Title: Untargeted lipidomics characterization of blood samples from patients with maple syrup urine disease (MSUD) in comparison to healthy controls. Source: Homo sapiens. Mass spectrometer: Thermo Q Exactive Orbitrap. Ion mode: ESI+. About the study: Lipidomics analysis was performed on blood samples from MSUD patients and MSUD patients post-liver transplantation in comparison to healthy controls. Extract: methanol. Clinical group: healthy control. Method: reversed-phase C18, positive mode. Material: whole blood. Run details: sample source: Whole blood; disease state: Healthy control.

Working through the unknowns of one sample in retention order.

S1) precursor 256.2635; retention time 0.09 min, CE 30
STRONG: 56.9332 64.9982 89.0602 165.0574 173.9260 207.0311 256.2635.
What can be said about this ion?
Best ion formula, uncertain: C16H34NO+. Much of the strong signal is not assigned to this ion.

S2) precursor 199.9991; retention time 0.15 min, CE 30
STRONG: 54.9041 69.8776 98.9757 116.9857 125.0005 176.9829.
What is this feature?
Reads as inorganic or metal-containing ion. Confidence 0.80. The spectrum may be mixed.

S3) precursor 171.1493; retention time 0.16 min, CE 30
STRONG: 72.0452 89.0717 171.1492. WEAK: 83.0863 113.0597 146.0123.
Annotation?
Likely formula C9H18N2O ([M+H]+, ion C9H19N2O+). Confidence 0.90.
Candidates for C9H18N2O [M+H]+, with the chance of each: 3-Cyclohexyl-1,1-dimethylurea, CN(C)C(=O)NC1CCCCC1: 28%; other: 72%

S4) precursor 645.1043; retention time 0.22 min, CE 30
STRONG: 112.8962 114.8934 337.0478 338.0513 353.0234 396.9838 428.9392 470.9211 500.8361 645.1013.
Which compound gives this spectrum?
Reads as inorganic or metal-containing ion. Confidence 0.65.

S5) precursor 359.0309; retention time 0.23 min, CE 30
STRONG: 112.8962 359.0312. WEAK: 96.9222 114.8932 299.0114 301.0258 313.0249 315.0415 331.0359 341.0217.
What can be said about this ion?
Reads as inorganic or metal-containing ion. A better scan would help confirm this. Confidence 0.78.

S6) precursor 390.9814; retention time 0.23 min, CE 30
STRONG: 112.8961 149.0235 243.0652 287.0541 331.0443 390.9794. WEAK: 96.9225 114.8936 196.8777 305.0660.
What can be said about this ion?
Unknown.

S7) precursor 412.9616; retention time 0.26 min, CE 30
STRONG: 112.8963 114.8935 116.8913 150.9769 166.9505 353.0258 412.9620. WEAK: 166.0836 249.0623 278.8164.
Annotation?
Reads as inorganic or metal-containing ion. Confidence 0.80.

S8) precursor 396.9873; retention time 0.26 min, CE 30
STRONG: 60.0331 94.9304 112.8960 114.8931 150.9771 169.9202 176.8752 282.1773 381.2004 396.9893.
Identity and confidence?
Reads as inorganic or metal-containing ion. Confidence 0.65.

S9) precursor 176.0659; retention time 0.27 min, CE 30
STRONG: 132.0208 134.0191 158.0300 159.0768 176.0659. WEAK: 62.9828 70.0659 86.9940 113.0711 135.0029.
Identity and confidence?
Losses from the precursor: C3H6 to 134.0191. The spectrum may be mixed.

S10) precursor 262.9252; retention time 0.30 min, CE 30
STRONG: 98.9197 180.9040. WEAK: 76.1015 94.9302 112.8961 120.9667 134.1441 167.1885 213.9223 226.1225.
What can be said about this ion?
Reads as inorganic or metal-containing ion. Confidence 0.80.

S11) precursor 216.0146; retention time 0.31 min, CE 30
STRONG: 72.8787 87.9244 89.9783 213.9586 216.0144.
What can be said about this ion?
Reads as inorganic or metal-containing ion. Confidence 0.65.

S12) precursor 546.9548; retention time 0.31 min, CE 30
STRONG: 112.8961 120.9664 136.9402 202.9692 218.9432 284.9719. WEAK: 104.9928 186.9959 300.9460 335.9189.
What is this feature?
Reads as inorganic or metal-containing ion. Confidence 0.80.

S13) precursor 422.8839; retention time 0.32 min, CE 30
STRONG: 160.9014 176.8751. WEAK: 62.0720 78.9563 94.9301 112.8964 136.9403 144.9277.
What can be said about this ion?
Reads as inorganic or metal-containing ion. Confidence 0.65.

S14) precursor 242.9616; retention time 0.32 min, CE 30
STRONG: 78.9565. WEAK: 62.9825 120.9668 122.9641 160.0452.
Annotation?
Likely salt cluster ion: C4H7O5Na3K+. Confidence 0.97.

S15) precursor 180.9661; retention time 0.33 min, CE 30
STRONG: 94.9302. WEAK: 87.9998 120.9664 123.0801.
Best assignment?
Reads as inorganic or metal-containing ion. Confidence 0.65. The spectrum may be mixed.

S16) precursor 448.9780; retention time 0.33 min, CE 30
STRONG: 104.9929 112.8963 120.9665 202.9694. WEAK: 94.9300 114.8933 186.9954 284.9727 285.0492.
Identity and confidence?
Reads as inorganic or metal-containing ion. Confidence 0.80.

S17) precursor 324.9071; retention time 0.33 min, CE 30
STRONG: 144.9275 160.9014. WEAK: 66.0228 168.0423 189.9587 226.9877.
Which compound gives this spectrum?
Reads as inorganic or metal-containing ion. Confidence 0.65.

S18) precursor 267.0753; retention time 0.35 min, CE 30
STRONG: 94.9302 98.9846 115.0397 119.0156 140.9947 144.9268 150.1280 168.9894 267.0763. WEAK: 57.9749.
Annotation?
Unassigned.

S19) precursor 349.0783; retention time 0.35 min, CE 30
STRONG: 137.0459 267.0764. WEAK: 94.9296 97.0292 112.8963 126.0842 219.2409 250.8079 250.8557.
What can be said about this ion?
Tentative formulas, best first: C14H13N4O7+ (score 0.38, explains 56%).

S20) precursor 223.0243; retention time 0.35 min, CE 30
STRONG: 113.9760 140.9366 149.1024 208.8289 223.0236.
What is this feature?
Reads as inorganic or metal-containing ion. Confidence 0.65. The spectrum may be mixed.

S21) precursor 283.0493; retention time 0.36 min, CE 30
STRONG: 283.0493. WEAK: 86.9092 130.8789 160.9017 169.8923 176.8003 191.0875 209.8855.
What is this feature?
Reads as inorganic or metal-containing ion. Confidence 0.65.

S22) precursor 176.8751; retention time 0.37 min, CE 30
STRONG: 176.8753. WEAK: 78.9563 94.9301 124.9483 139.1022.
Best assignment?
Reads as inorganic or metal-containing ion. Confidence 0.65.

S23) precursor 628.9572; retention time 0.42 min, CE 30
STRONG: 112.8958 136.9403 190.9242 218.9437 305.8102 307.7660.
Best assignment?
Reads as inorganic or metal-containing ion. Confidence 0.65.

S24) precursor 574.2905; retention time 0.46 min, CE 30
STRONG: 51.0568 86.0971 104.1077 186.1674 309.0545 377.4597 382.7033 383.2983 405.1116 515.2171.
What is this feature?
Tentatively the lipid LPC 18:2;O (C26H50NO8P, [M+K]+). Another ion of the same compound would help confirm this. Confidence 0.75.

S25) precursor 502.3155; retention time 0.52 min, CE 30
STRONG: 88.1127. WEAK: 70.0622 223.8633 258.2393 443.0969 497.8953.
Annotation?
Tentative formulas, best first: C29H44NO6+ (score 0.18, explains 45%).

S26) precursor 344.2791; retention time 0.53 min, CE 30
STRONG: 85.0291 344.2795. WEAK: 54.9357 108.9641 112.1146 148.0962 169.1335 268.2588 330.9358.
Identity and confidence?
Best ion formula, uncertain: C19H38NO4+. Class: Fatty Acyls. Confidence 0.82.

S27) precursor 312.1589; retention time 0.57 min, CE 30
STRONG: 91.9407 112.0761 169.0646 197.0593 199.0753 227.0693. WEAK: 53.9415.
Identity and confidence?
Composition C19H22NO3+; not identified further. A better scan would help confirm this.

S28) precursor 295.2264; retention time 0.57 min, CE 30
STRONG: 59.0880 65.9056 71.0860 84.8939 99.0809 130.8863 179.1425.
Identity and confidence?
Composition C18H31O3+; not identified further. A better scan would help confirm this. The spectrum may be mixed.

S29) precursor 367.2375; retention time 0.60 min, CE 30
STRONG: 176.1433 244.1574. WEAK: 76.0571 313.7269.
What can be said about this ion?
Best ion formula, uncertain: C23H31N2O2+. A better scan would help confirm this.

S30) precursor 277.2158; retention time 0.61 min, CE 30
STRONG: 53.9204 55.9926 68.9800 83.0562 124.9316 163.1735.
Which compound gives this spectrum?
Best ion formula, uncertain: C18H29O2+. A better scan would help confirm this. Much of the strong signal is not assigned to this ion. The spectrum may be mixed.

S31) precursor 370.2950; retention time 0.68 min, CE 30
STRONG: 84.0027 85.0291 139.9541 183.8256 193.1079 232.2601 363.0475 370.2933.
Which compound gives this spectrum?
Best ion formula, uncertain: C21H40NO4+. Confidence 0.81.

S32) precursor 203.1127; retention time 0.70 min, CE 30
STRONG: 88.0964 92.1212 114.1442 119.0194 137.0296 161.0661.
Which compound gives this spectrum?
Likely magnesium adduct ion: MgC8H19O4+. Confidence 0.80. The spectrum may be mixed.

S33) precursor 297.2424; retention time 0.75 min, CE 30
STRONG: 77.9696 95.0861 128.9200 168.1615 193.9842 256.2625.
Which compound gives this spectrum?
Best ion formula, uncertain: C18H33O3+. Much of the strong signal is not assigned to this ion.

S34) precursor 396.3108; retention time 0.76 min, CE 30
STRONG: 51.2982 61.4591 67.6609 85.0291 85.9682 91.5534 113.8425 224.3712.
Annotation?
Composition C23H42NO4+; not identified further. Much of the strong signal is not assigned to this ion.
